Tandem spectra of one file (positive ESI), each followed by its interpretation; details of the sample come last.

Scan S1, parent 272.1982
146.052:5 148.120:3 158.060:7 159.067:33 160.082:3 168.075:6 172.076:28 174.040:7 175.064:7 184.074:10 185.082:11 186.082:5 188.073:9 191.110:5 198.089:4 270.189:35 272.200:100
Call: [M+H]+ of C18H25NO; best candidate, uncertain: 2-Nonylquinolin-4(1h)-One, CCCCCCCCCc1cc(=O)c2ccccc2[nH]1. tR 7.8 min.

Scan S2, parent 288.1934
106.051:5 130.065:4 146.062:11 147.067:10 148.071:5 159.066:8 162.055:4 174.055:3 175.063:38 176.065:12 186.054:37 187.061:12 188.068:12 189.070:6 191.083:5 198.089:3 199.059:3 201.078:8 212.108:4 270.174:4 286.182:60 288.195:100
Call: Ion formula C18H26NO2+; adduct and structure open. tR 7.9 min.

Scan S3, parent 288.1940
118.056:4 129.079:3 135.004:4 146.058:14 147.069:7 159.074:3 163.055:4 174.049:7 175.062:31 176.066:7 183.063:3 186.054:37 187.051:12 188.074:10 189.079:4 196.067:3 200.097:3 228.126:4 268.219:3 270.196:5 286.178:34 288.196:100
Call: Ion formula C18H26NO2+; adduct and structure open. tR 7.9 min.

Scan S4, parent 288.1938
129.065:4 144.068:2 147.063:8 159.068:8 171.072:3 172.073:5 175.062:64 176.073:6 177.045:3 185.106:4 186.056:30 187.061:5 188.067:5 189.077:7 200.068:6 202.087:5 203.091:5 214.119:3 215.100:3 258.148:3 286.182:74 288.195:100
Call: Best ion formula, uncertain: C18H26NO2+. tR 8.0 min.

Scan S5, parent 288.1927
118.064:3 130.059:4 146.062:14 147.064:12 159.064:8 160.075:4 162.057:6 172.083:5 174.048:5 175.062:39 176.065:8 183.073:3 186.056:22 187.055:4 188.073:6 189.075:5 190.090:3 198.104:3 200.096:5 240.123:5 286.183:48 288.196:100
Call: Ion formula C18H26NO2+; adduct and structure open. tR 8.1 min.

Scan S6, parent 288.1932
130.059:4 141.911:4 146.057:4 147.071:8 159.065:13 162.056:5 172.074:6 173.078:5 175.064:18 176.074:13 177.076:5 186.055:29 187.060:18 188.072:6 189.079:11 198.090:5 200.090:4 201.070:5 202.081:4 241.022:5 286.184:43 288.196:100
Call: Best ion formula, uncertain: C18H26NO2+. tR 8.2 min.

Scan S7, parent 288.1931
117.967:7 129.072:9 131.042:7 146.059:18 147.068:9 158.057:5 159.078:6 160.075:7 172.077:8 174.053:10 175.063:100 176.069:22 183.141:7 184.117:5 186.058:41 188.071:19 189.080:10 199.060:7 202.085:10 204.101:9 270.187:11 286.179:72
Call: Best ion formula, uncertain: C18H26NO2+. tR 8.3 min.
Peak assignments: 146.059: C9H8NO+ (loss of C9H18O); 160.075: C10H10NO+ (loss of C8H16O); 172.077: C11H10NO+ (loss of C7H16O); 174.053: C10H8NO2+ (loss of C8H18); 188.071: C11H10NO2+ (loss of C7H16); 202.085: C12H12NO2+ (loss of C6H14); 204.101: C12H14NO2+ (loss of C6H12); 270.187: C18H24NO+ (loss of H2O)

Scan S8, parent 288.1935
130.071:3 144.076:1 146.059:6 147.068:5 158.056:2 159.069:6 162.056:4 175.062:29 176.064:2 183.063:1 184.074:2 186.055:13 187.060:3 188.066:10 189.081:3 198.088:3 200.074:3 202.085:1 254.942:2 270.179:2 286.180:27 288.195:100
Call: Ion formula C18H26NO2+; adduct and structure open. tR 8.4 min.

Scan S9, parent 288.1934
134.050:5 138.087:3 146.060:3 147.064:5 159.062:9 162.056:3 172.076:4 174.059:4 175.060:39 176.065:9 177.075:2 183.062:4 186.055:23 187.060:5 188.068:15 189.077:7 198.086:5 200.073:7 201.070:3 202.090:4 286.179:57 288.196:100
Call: Ion formula C18H26NO2+; adduct and structure open. tR 8.5 min.

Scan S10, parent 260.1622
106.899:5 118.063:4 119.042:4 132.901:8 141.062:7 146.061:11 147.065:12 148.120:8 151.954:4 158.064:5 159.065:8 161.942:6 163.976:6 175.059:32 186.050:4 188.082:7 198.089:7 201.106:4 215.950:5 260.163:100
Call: Best ion formula, uncertain: C16H22NO2+. tR 8.6 min.

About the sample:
Source: Pseudomonas aeruginosa
MS platform: microTOF LC
Sample: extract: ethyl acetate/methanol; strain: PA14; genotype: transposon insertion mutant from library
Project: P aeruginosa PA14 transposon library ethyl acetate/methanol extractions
